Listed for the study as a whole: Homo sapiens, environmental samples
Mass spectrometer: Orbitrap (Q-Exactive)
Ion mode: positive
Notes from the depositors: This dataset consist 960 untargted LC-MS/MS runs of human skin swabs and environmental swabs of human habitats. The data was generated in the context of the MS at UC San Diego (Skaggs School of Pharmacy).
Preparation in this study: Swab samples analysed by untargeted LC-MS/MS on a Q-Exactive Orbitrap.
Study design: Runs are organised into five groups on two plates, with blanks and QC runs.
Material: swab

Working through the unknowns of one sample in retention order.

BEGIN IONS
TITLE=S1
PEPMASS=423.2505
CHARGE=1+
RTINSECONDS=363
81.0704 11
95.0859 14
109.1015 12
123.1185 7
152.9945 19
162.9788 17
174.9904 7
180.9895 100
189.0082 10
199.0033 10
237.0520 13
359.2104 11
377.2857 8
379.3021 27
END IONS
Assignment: [M+H]+ of C20H39O7P; a weak lead is dibutyl 2-dibutoxyphosphorylbutanedioate, CCCCOC(=O)CC(C(=O)OCCCC)P(=O)(OCCCC)OCCCC or something close to it. Confidence 0.51.
Possible structures for C20H39O7P [M+H]+ (probability): 38% dibutyl 2-dibutoxyphosphorylbutanedioate, CCCCOC(=O)CC(C(=O)OCCCC)P(=O)(OCCCC)OCCCC; 11% (1,4-dioctoxy-1,4-dioxobutan-2-yl)phosphonic acid, CCCCCCCCOC(=O)CC(C(=O)OCCCCCCCC)P(=O)(O)O; 3% 2-dioctoxyphosphorylbutanedioic acid, CCCCCCCCOP(=O)(OCCCCCCCC)C(CC(=O)O)C(=O)O; 48% not listed

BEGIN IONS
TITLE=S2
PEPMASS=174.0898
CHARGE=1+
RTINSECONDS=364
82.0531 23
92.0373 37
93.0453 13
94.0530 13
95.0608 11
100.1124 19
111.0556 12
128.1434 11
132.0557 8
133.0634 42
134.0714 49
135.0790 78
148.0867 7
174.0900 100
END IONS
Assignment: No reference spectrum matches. No confident formula. Small ions: 134.0714 C7H8N3+, 132.0557 C7H6N3+, 95.0608 C5H7N2+.

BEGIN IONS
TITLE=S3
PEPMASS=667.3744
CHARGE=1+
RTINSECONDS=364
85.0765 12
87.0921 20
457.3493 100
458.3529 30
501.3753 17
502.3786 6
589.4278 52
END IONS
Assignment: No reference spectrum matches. No confident formula. Small ions: 87.0921 C4H11N2+, 85.0765 C4H9N2+.

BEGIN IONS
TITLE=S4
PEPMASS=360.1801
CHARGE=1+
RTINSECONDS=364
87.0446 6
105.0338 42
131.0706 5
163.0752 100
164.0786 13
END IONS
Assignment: [M+NH4]+ of C20H22O5; best candidate, uncertain: Di(propylene glycol) dibenzoate, CC(COCC(C)OC(=O)c1ccccc1)OC(=O)c1ccccc1. Class: Benzene and substituted derivatives. Confidence 0.62.
Possible structures for C20H22O5 [M+NH4]+ (probability): 62% Di(propylene glycol) dibenzoate, CC(COCC(C)OC(=O)c1ccccc1)OC(=O)c1ccccc1; 14% 2-(2-benzoyloxypropoxy)propyl benzoate, CC(COC(=O)c1ccccc1)OCC(C)OC(=O)c1ccccc1; 6% 2-(1-benzoyloxypropan-2-yloxy)propyl benzoate, CC(COC(=O)c1ccccc1)OC(C)COC(=O)c1ccccc1; 4% 3-(3-benzoyloxypropoxy)propyl benzoate, O=C(OCCCOCCCOC(=O)c1ccccc1)c1ccccc1; 14% not listed

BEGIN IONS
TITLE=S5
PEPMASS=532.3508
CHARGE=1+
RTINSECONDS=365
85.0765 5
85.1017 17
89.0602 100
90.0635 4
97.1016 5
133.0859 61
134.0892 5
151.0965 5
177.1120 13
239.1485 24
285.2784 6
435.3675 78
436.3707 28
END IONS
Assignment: [M+NH4]+ of C24H50O9S; a weak lead is CCCCCCCCCCCCCCOCCOCCOCCOCCOCCOS(=O)(=O)O or something close to it. Class: Organic sulfuric acids and derivatives. Confidence 0.59.
Possible structures for C24H50O9S [M+NH4]+ (probability): 59% CCCCCCCCCCCCCCOCCOCCOCCOCCOCCOS(=O)(=O)O; 41% not listed

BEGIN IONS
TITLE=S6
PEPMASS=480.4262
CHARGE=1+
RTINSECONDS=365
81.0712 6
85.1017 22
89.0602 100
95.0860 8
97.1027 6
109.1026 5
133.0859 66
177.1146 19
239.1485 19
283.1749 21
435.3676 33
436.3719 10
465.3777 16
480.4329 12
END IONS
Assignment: [M+NH4]+ of C26H54O6; a weak lead is 2-[2-[2-[2-(2-hexadecoxyethoxy)ethoxy]ethoxy]ethoxy]ethanol, CCCCCCCCCCCCCCCCOCCOCCOCCOCCOCCO or something close to it. Confidence 0.56.
Possible structures for C26H54O6 [M+NH4]+ (probability): 56% 2-[2-[2-[2-(2-hexadecoxyethoxy)ethoxy]ethoxy]ethoxy]ethanol, CCCCCCCCCCCCCCCCOCCOCCOCCOCCOCCO; 44% not listed

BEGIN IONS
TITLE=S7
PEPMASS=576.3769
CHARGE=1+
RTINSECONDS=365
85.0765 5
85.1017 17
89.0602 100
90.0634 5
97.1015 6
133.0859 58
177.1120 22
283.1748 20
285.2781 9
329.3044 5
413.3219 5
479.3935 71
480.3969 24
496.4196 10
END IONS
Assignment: [M+NH4]+ of C26H54O10S; a weak lead is CCCCCCCCCCCCCCOCCOCCOCCOCCOCCOCCOS(=O)(=O)O or something close to it. Class: Organic sulfuric acids and derivatives. Confidence 0.54.
Possible structures for C26H54O10S [M+NH4]+ (probability): 54% CCCCCCCCCCCCCCOCCOCCOCCOCCOCCOCCOS(=O)(=O)O; 46% not listed

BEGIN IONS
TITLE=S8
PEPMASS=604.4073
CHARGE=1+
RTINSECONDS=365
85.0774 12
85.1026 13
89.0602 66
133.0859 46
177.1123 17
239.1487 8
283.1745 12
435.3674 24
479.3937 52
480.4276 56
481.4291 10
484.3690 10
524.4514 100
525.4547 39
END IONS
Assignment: Best ion formula, uncertain: C28H62NO10S+. The call may need more than this one scan.
